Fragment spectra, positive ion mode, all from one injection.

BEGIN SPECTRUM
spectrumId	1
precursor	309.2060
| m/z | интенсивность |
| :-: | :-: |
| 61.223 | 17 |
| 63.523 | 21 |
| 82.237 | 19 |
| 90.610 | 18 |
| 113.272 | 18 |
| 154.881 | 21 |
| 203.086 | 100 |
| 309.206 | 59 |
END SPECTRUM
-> Ion formula probably C18H29O4+. This scan alone may not settle the call. Much of the strong signal is not assigned to this ion. RT 1507 s. CE 21.

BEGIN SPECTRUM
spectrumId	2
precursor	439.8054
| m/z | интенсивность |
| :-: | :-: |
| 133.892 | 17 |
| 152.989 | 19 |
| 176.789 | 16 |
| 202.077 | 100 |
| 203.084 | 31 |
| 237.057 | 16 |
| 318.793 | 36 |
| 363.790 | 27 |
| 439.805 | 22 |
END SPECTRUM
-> Likely inorganic or metal-containing ion. This scan alone may not settle the call. RT 1510 s. CE 21.

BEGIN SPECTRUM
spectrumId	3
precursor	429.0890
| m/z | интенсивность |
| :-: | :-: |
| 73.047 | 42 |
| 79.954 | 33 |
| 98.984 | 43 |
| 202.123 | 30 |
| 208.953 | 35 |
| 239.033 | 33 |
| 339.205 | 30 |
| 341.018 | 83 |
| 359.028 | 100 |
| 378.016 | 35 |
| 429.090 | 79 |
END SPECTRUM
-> Likely siloxane background ion. The spectrum may be mixed. RT 1508 s. CE 21.

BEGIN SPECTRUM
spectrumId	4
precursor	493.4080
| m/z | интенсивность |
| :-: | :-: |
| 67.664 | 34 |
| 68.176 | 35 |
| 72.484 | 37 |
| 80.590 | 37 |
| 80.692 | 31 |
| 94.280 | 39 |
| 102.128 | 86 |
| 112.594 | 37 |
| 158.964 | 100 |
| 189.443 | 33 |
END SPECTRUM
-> Ion formula probably C30H54NO4+. What was isolated is the M+1 isotope of that ion. RT 1505 s. CE 21.

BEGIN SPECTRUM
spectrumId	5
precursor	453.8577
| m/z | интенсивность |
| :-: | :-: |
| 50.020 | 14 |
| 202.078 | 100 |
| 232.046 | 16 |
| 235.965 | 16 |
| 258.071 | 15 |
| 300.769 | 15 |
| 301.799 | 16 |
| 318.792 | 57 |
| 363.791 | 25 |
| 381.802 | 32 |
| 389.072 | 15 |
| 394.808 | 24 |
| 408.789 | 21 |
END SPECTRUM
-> Likely inorganic or metal-containing ion. The spectrum may be mixed. RT 1510 s. CE 21.

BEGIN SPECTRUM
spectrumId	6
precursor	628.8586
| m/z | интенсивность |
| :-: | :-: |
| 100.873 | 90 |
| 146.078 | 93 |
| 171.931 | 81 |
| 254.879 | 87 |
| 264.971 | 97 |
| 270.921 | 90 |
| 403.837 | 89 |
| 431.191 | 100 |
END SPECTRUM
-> Likely inorganic or metal-containing ion. RT 1505 s. CE 21.

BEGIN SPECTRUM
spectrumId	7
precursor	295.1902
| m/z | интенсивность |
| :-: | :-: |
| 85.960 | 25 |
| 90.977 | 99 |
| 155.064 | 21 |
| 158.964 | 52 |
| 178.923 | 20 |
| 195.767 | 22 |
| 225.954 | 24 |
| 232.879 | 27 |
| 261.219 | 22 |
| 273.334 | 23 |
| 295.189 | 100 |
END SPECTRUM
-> Ion formula probably C17H27O4+. Another ion of the same compound would help confirm this. Much of the strong signal is not assigned to this ion. The spectrum may be mixed. RT 1509 s. CE 21.

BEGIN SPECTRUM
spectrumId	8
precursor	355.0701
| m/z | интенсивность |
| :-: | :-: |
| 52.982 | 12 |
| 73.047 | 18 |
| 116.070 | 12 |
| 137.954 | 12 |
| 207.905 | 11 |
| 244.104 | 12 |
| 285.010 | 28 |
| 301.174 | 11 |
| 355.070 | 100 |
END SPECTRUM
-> Likely siloxane background ion. This scan alone may not settle the call. RT 1509 s. CE 21.

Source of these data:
Species: Homo sapiens; human cytomegalovirus
Instrument: Thermo Orbitrap Exploris 240
Material: cultured primary fibroblast cells
Treatment: HCMV infection with vehicle (water)
Time: 72 hours post infection
Strain: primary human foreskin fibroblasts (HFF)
Method: positive mode, reversed phase C18
This injection: dna synthesis inhibtor: H20 Time
Project: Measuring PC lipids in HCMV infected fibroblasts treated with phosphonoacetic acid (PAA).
